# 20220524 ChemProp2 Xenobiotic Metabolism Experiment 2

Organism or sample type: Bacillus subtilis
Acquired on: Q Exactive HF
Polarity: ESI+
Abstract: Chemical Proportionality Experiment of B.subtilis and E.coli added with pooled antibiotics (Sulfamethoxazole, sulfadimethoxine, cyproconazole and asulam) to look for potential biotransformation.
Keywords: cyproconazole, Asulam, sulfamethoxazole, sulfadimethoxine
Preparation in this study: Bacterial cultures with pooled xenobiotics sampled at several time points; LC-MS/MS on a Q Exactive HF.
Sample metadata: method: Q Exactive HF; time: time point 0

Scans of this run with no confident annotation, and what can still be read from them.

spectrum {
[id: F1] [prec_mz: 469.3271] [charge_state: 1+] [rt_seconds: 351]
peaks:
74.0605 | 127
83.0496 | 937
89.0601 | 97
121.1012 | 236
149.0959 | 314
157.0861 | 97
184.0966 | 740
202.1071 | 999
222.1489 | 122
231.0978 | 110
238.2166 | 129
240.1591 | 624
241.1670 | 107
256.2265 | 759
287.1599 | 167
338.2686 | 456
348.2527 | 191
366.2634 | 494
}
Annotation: Best ion formula, uncertain: C25H45N2O6+.
Assigned peaks: 366.2634 = C21H36NO4+; 348.2527 = C21H34NO3+; 338.2686 = C20H36NO3+; 287.1599 = C13H23N2O5+; 256.2265 = C15H30NO2+; 240.1591 = C13H22NO3+; 238.2166 = C15H28NO+; 231.0978 = C9H15N2O5+; 222.1489 = C13H20NO2+; 202.1071 = C9H16NO4+; 184.0966 = C9H14NO3+; 157.0861 = C8H13O3+; 149.0959 = C10H13O+; 121.1012 = C9H13+; 83.0496 = C5H7O+; 74.0605 = C3H8NO+

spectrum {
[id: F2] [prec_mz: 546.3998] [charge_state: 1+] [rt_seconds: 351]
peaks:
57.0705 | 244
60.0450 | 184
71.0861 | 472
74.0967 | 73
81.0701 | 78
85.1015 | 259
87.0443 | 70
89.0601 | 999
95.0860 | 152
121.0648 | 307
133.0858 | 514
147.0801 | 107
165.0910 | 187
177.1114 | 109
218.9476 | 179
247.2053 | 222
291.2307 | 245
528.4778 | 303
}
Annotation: Tentatively CCCCCCCCCc1ccc(OCCOCCOCCOCCOCCOCCOCCO)cc1 (C29H52O8, [M+NH4]+). Likely class: Phenol ethers.
Assigned peaks: 247.2053 = C17H27O+; 165.0910 = C10H13O2+; 147.0801 = C10H11O+; 121.0648 = C8H9O+; 95.0860 = C7H11+; 87.0443 = C4H7O2+; 85.1015 = C6H13+; 81.0701 = C6H9+; 71.0861 = C5H11+; 57.0705 = C4H9+
Ranked candidates for C29H52O8 [M+NH4]+: CCCCCCCCCc1ccc(OCCOCCOCCOCCOCCOCCOCCO)cc1 0.52; CCCCCCC(C)(C)c1ccc(OCCOCCOCCOCCOCCOCCOCCO)cc1 0.09; CCC(C)CCC(CC)c1ccc(OCCOCCOCCOCCOCCOCCOCCO)cc1 0.04; not listed 0.35

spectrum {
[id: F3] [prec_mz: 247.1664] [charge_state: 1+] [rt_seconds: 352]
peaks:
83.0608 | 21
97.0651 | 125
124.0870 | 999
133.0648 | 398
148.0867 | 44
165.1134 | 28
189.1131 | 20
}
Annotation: Best ion formula, uncertain: C12H19N6+. This spectrum alone may not be enough to confirm it.
Assigned peaks: 148.0867 = C8H10N3+ (C4H9N3 lost); 124.0870 = C6H10N3+

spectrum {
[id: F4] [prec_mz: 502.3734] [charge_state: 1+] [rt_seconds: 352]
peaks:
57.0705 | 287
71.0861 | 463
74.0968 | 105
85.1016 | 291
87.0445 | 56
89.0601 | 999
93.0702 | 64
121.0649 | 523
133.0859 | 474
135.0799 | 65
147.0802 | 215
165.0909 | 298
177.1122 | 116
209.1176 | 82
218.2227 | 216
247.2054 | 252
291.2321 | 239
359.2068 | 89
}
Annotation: [M+NH4]+ of C27H48O7; a weak lead is CCCCCCCCCc1ccc(OCCOCCOCCOCCOCCOCCO)cc1 or something close to it. Likely class: Benzene and substituted derivatives.
Assigned peaks: 359.2068 = C18H31O7+; 247.2054 = C17H27O+; 209.1176 = C12H17O3+; 165.0909 = C10H13O2+; 147.0802 = C10H11O+; 135.0799 = C9H11O+; 121.0649 = C8H9O+; 93.0702 = C7H9+; 87.0445 = C4H7O2+; 85.1016 = C6H13+; 71.0861 = C5H11+; 57.0705 = C4H9+
Ranked candidates for C27H48O7 [M+NH4]+: CCCCCCC(C)(C)c1ccc(OCCOCCOCCOCCOCCOCCO)cc1 0.21; CCCCCCCCCc1ccc(OCCOCCOCCOCCOCCOCCO)cc1 0.14; not listed 0.65

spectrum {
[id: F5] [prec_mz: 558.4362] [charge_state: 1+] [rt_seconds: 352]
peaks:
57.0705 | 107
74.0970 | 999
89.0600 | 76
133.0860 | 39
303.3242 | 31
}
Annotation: Best ion formula, uncertain: C28H62NO9+. The selected precursor is its M+2 isotope peak.

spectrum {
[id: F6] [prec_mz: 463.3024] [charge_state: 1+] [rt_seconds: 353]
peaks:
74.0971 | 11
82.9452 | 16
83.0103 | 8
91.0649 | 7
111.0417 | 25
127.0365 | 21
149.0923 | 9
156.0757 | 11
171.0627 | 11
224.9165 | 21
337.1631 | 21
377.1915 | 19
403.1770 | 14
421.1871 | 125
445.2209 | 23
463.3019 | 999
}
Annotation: Ion formula C25H44NaO6+; adduct and structure open. This ion alone may not settle the call.

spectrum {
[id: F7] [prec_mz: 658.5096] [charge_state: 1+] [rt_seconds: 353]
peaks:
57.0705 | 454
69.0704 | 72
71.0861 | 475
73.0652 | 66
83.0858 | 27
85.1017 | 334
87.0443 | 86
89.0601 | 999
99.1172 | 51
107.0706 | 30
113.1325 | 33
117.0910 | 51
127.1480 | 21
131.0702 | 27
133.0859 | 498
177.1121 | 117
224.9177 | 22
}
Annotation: [M+NH4]+ of C33H68O11; a weak lead is C13-Alcohol-10-ethoxylate, CCCCCCCCCCCCCOCCOCCOCCOCCOCCOCCOCCOCCOCCOCCO or something close to it. Likely class: Organooxygen compounds.
Assigned peaks: 177.1121 = C8H17O4+; 133.0859 = C6H13O3+; 117.0910 = C6H13O2+; 99.1172 = C7H15+; 89.0601 = C4H9O2+; 87.0443 = C4H7O2+; 85.1017 = C6H13+; 73.0652 = C4H9O+; 71.0861 = C5H11+; 69.0704 = C5H9+; 57.0705 = C4H9+
Ranked candidates for C33H68O11 [M+NH4]+: C13-Alcohol-10-ethoxylate, CCCCCCCCCCCCCOCCOCCOCCOCCOCCOCCOCCOCCOCCOCCO 0.38; CC(C)CCCCCCCCCCOCCOCCOCCOCCOCCOCCOCCOCCOCCOCCO 0.04; not listed 0.58

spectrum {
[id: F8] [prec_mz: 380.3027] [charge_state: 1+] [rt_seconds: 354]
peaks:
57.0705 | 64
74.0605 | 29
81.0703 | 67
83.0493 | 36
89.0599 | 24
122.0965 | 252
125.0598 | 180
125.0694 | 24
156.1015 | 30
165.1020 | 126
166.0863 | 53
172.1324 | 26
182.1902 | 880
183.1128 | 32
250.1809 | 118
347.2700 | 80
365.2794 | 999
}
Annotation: Fragments with one fitting formula: 166.0863 C9H12NO2+, 165.1020 C9H13N2O+, 125.0598 C7H9O2+, 122.0965 C8H12N+, 81.0703 C6H9+.

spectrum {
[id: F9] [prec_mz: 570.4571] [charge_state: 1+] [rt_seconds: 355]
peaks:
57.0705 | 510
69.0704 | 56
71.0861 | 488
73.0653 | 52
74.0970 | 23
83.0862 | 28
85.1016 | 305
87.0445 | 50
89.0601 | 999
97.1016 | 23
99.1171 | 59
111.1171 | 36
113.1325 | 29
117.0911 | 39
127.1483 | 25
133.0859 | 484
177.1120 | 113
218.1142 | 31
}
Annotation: [M+NH4]+ of C29H60O9; a weak lead is CCCCCCCCCCCCCOCCOCCOCCOCCOCCOCCOCCOCCO or something close to it. Likely class: Organooxygen compounds.
Assigned peaks: 177.1120 = C8H17O4+; 133.0859 = C6H13O3+; 99.1171 = C7H15+; 89.0601 = C4H9O2+; 87.0445 = C4H7O2+; 85.1016 = C6H13+; 73.0653 = C4H9O+; 71.0861 = C5H11+; 69.0704 = C5H9+; 57.0705 = C4H9+
Ranked candidates for C29H60O9 [M+NH4]+: CCCCCCCCCCCCCOCCOCCOCCOCCOCCOCCOCCOCCO 0.41; CC(C)CCCCCCCCCCOCCOCCOCCOCCOCCOCCOCCOCCO 0.10; not listed 0.49

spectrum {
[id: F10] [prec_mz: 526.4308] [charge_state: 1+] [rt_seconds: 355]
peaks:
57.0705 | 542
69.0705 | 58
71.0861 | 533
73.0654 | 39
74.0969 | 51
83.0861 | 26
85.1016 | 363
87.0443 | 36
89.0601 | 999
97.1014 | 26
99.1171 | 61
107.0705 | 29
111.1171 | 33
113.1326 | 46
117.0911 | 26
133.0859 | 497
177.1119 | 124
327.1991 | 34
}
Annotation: [M+NH4]+ of C27H56O8; a weak lead is CCCCCCCCCCCCCOCCOCCOCCOCCOCCOCCOCCO or something close to it. Likely class: Organooxygen compounds.
Assigned peaks: 113.1326 = C8H17+; 99.1171 = C7H15+; 85.1016 = C6H13+; 71.0861 = C5H11+; 69.0705 = C5H9+; 57.0705 = C4H9+
Ranked candidates for C27H56O8 [M+NH4]+: CCCCCCCCCCCCCOCCOCCOCCOCCOCCOCCOCCO 0.69; CC(C)CCCCCCCCCCOCCOCCOCCOCCOCCOCCOCCO 0.04; not listed 0.27

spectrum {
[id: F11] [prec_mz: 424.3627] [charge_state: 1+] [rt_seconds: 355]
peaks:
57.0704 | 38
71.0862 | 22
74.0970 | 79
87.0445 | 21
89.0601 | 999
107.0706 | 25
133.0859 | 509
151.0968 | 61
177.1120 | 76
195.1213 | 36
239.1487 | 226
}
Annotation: [M+NH4]+ of C22H46O6; probably Laureth-5, CCCCCCCCCCCCOCCOCCOCCOCCOCCO or a near isomer. Likely class: Organooxygen compounds.
Assigned peaks: 239.1487 = C10H23O6+; 151.0968 = C6H15O4+
Ranked candidates for C22H46O6 [M+NH4]+: Laureth-5, CCCCCCCCCCCCOCCOCCOCCOCCOCCO 0.48; CCCCCCCCCCC(C)OCCOCCOCCOCCOCCO 0.17; CCCCCCCCCC(CC)OCCOCCOCCOCCOCCO 0.09; CCCCCCCC(CCCC)OCCOCCOCCOCCOCCO 0.04; not listed 0.22

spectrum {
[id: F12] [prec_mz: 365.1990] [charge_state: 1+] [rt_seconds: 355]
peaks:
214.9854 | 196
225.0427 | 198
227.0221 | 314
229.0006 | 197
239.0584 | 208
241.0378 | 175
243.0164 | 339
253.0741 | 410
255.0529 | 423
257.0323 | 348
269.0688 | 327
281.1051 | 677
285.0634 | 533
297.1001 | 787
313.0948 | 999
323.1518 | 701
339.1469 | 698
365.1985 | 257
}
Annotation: Probably not a sample metabolite as such: iron adduct ion, FeC16H37O5+.

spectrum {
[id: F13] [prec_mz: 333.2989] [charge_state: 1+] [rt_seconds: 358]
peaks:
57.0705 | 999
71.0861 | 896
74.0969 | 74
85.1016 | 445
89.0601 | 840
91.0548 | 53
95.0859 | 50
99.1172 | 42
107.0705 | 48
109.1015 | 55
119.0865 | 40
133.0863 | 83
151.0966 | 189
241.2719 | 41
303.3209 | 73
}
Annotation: [M+H]+ of C19H40O4; a weak lead is 2-[2-(2-tridecoxyethoxy)ethoxy]ethanol, CCCCCCCCCCCCCOCCOCCOCCO or something close to it. Likely class: Organooxygen compounds.
Assigned peaks: 151.0966 = C6H15O4+; 109.1015 = C8H13+; 107.0705 = C4H11O3+; 99.1172 = C7H15+; 95.0859 = C7H11+; 91.0548 = C7H7+; 85.1016 = C6H13+; 71.0861 = C5H11+; 57.0705 = C4H9+
Ranked candidates for C19H40O4 [M+H]+: 2-[2-(2-tridecoxyethoxy)ethoxy]ethanol, CCCCCCCCCCCCCOCCOCCOCCO 0.63; 2-[2-[2-(11-methyldodecoxy)ethoxy]ethoxy]ethanol, CC(C)CCCCCCCCCCOCCOCCOCCO 0.04; not listed 0.33

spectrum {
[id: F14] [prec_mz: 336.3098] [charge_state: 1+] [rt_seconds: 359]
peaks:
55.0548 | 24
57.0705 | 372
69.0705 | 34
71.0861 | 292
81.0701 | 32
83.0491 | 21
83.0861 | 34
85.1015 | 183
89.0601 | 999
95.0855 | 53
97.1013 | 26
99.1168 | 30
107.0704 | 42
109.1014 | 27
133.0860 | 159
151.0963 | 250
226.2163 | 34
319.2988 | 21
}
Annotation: [M+NH4]+ of C18H38O4; probably Triethylene Glycol Monododecyl Ether, CCCCCCCCCCCCOCCOCCOCCO or a near isomer. Likely class: Organooxygen compounds.
Assigned peaks: 151.0963 = C6H15O4+; 107.0704 = C4H11O3+; 95.0855 = C7H11+; 85.1015 = C6H13+; 71.0861 = C5H11+; 57.0705 = C4H9+
Ranked candidates for C18H38O4 [M+NH4]+: Triethylene Glycol Monododecyl Ether, CCCCCCCCCCCCOCCOCCOCCO 0.78; 2-[2-[2-(10-methylundecoxy)ethoxy]ethoxy]ethanol, CC(C)CCCCCCCCCOCCOCCOCCO 0.03; not listed 0.19

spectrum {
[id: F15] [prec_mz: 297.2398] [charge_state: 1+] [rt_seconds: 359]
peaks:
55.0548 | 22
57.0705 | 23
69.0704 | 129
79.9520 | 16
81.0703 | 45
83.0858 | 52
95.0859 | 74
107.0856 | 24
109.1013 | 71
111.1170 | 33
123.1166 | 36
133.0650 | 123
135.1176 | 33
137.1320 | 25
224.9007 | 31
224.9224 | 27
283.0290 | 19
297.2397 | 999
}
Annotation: [M+Na]+ of C16H34O3; probably 2-(2-dodecoxyethoxy)ethanol, CCCCCCCCCCCCOCCOCCO or a near isomer. This ion alone may not settle the call.
Assigned peaks: 297.2397 = C16H34NaO3+ (precursor); 137.1320 = C10H17+; 135.1176 = C10H15+; 123.1166 = C9H15+; 111.1170 = C8H15+; 109.1013 = C8H13+; 107.0856 = C8H11+; 95.0859 = C7H11+; 83.0858 = C6H11+; 81.0703 = C6H9+; 69.0704 = C5H9+; 57.0705 = C4H9+; 55.0548 = C4H7+

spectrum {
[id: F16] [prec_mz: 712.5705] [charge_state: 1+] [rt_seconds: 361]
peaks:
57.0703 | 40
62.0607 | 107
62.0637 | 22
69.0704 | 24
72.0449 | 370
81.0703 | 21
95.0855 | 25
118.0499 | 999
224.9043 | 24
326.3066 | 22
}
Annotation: Tentative formulas, best first: C41H78NO8+ (score 0.61, explains 67%). If right, neutral C41H77NO8, [M+H]+. If C41H78NO8+: main product ions: 118.0499 C4H8NO3+, 72.0449 C3H6NO+, 62.0607 C2H8NO+, 57.0703 C4H9+.

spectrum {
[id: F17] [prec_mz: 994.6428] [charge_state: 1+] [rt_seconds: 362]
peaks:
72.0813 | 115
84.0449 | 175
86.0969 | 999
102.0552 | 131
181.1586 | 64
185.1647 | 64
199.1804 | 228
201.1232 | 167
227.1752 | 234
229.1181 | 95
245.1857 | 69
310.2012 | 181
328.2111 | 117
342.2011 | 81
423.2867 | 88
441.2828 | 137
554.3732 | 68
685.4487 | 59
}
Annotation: Ion C50H88N7O13+, likely [M+H]+ of C50H87N7O13; structure open.
Assigned peaks: 441.2828 = C20H37N6O5+; 310.2012 = C17H28NO4+; 245.1857 = C12H25N2O3+; 229.1181 = C10H17N2O4+; 227.1752 = C12H23N2O2+; 201.1232 = C9H17N2O3+; 199.1804 = C11H23N2O+; 185.1647 = C10H21N2O+; 181.1586 = C12H21O+; 102.0552 = C4H8NO2+; 86.0969 = C5H12N+; 84.0449 = C4H6NO+; 72.0813 = C4H10N+
Ranked candidates for C50H87N7O13 [M+H]+: CCCCCCCCCC1CC(=O)NC(CCC(=O)O)C(=O)NC(CC(C)C)C(=O)NC(CC(C)C)C(=O)NC(C(C)C)C(=O)NC(CC(=O)O)C(=O)NC(CC(C)C)C(=O)NC(CC(C)C)C(=O)O1 0.23; Lipopeptide NO, CC(C)CCCCCCC1CC(=O)NC(CCC(=O)O)C(=O)NC(CC(C)C)C(=O)NC(CC(C)C)C(=O)NC(C(C)C)C(=O)NC(CC(=O)O)C(=O)NC(CC(C)C)C(=O)NC(CC(C)C)C(=O)O1 0.20; not listed 0.57

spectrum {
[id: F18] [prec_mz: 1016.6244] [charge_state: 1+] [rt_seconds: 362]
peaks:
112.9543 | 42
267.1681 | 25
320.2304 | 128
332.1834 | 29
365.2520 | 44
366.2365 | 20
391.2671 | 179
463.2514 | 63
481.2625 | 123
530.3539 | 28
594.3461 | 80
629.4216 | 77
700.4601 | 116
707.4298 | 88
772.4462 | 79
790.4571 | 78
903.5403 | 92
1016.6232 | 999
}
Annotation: [M+Na]+ of C50H87N7O13; a weak lead is Lipopeptide NO, CC(C)CCCCCCC1CC(=O)NC(CCC(=O)O)C(=O)NC(CC(C)C)C(=O)NC(CC(C)C)C(=O)NC(C(C)C)C(=O)NC(CC(=O)O)C(=O)NC(CC(C)C)C(=O)NC(CC(C)C)C(=O)O1 or something close to it. Likely class: Peptidomimetics.
Assigned peaks: 1016.6232 = C50H87N7NaO13+ (precursor); 903.5403 = C44H76N6NaO12+; 366.2365 = C17H33N3NaO4+; 267.1681 = C12H24N2NaO3+
Ranked candidates for C50H87N7O13 [M+Na]+: Lipopeptide NO, CC(C)CCCCCCC1CC(=O)NC(CCC(=O)O)C(=O)NC(CC(C)C)C(=O)NC(CC(C)C)C(=O)NC(C(C)C)C(=O)NC(CC(=O)O)C(=O)NC(CC(C)C)C(=O)NC(CC(C)C)C(=O)O1 0.16; CCCCCCCCCC1CC(=O)NC(CCC(=O)O)C(=O)NC(CC(C)C)C(=O)NC(CC(C)C)C(=O)NC(C(C)C)C(=O)NC(CC(=O)O)C(=O)NC(CC(C)C)C(=O)NC(CC(C)C)C(=O)O1 0.09; CCC(C)C1NC(=O)C(CC(C)C)NC(=O)C(CC(=O)O)NC(=O)C(C(C)C)NC(=O)C(CC(C)C)NC(=O)C(CC(C)C)NC(=O)C(CCC(=O)O)NC(=O)CC(CCCCCCC(C)C)OC1=O (in silico) 0.03; not listed 0.72

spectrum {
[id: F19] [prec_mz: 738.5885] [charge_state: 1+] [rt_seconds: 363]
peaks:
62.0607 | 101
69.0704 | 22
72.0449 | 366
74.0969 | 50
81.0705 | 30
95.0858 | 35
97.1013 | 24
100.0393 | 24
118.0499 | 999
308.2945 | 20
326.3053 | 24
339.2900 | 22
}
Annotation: Fragments with one fitting formula: 118.0499 C4H8NO3+. Tentative formulas, best first: C43H80NO8+ (score 0.18, explains 64%).

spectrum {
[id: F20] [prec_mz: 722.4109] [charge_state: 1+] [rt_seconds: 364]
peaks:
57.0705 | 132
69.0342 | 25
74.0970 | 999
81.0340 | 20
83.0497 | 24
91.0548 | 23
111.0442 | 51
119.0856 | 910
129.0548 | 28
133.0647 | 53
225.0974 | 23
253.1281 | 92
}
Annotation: Fragments with one fitting formula: 119.0856 C9H11+, 111.0442 C6H7O2+.

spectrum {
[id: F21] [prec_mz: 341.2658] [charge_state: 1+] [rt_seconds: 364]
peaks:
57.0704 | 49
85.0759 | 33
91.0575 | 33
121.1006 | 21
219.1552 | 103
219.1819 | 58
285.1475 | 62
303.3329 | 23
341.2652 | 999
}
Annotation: Ion formula C18H38NaO4+; adduct and structure open. This ion alone may not settle the call.

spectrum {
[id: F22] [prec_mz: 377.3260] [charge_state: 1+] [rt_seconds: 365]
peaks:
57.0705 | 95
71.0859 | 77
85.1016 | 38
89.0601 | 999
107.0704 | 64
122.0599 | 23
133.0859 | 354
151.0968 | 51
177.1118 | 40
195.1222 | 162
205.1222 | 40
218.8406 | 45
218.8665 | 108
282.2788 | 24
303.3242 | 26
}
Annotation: [M+H]+ of C21H44O5; a weak lead is 2-[2-[2-(2-tridecoxyethoxy)ethoxy]ethoxy]ethanol, CCCCCCCCCCCCCOCCOCCOCCOCCO or something close to it. Likely class: Organooxygen compounds.
Assigned peaks: 195.1222 = C8H19O5+; 151.0968 = C6H15O4+; 107.0704 = C4H11O3+; 71.0859 = C5H11+; 57.0705 = C4H9+
Ranked candidates for C21H44O5 [M+H]+: 2-[2-[2-(2-tridecoxyethoxy)ethoxy]ethoxy]ethanol, CCCCCCCCCCCCCOCCOCCOCCOCCO 0.57; not listed 0.43

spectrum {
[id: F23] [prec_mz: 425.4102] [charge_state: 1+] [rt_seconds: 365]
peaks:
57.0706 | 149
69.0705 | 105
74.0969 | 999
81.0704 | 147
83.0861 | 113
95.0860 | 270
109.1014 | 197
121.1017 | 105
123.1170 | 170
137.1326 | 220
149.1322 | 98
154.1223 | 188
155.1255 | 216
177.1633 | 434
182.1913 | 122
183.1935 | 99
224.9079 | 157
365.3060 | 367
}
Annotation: Fragments with one fitting formula: 154.1223 C9H16NO+, 149.1322 C11H17+, 137.1326 C10H17+, 123.1170 C9H15+, 121.1017 C9H13+, 109.1014 C8H13+, 95.0860 C7H11+, 74.0969 C4H12N+.

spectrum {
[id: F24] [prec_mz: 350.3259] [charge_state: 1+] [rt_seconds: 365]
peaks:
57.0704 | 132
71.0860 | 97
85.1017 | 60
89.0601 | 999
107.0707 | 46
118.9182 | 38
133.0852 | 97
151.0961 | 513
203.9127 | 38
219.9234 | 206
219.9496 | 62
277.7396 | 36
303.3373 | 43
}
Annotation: [M+NH4]+ of C19H40O4; a weak lead is 2-[2-(2-tridecoxyethoxy)ethoxy]ethanol, CCCCCCCCCCCCCOCCOCCOCCO or something close to it. Likely class: Organooxygen compounds.
Assigned peaks: 151.0961 = C6H15O4+; 107.0707 = C4H11O3+; 85.1017 = C6H13+; 71.0860 = C5H11+; 57.0704 = C4H9+
Ranked candidates for C19H40O4 [M+NH4]+: 2-[2-(2-tridecoxyethoxy)ethoxy]ethanol, CCCCCCCCCCCCCOCCOCCOCCO 0.56; 2-[2-[2-(11-methyldodecoxy)ethoxy]ethoxy]ethanol, CC(C)CCCCCCCCCCOCCOCCOCCO 0.07; not listed 0.37

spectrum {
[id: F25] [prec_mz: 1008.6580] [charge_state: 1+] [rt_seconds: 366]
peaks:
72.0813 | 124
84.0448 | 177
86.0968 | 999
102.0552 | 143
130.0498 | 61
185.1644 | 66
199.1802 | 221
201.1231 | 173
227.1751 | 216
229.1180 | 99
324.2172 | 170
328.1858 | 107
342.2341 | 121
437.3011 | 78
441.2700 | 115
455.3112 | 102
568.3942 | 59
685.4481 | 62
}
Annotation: Ion C51H90N7O13+, likely [M+H]+ of C51H89N7O13; structure open. Likely class: Peptidomimetics.
Assigned peaks: 455.3112 = C24H43N2O6+; 437.3011 = C24H41N2O5+; 342.2341 = C12H32N5O6+; 328.1858 = C13H24N6O4+•; 324.2172 = C18H30NO4+; 229.1180 = C10H17N2O4+; 227.1751 = C12H23N2O2+; 201.1231 = C9H17N2O3+; 199.1802 = C11H23N2O+; 185.1644 = C10H21N2O+; 130.0498 = C5H8NO3+; 102.0552 = C4H8NO2+; 86.0968 = C5H12N+; 84.0448 = C4H6NO+; 72.0813 = C4H10N+
Ranked candidates for C51H89N7O13 [M+H]+: Surfactin A, CC(C)CCCCCCCC1CC(=O)NC(CCC(=O)O)C(=O)NC(CC(C)C)C(=O)NC(CC(C)C)C(=O)NC(C(C)C)C(=O)NC(CC(=O)O)C(=O)NC(CC(C)C)C(=O)NC(CC(C)C)C(=O)O1 0.30; CCC(C)CCCCCCC1CC(=O)NC(CCC(=O)O)C(=O)NC(CC(C)C)C(=O)NC(CC(C)C)C(=O)NC(C(C)C)C(=O)NC(CC(=O)O)C(=O)NC(CC(C)C)C(=O)NC(C(C)CC)C(=O)O1 0.16; CCC(C)CCCCCCC1CC(=O)NC(CCC(=O)O)C(=O)NC(CC(C)C)C(=O)NC(CC(C)C)C(=O)NC(C(C)C)C(=O)NC(CC(=O)O)C(=O)NC(CC(C)C)C(=O)NC(CC(C)C)C(=O)O1 0.16; CCC(C)C1NC(=O)C(CC(C)C)NC(=O)C(CC(=O)O)NC(=O)C(C(C)C)NC(=O)C(CC(C)C)NC(=O)C(CC(C)C)NC(=O)C(CCC(=O)O)NC(=O)CC(CCCCCCCC(C)C)OC1=O 0.13; not listed 0.25
